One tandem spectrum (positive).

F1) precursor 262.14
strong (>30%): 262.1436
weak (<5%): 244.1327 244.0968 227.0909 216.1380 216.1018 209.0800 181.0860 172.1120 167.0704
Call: By mass alone: 167.0704 C9H11O3+. Observed at 2.1 min.
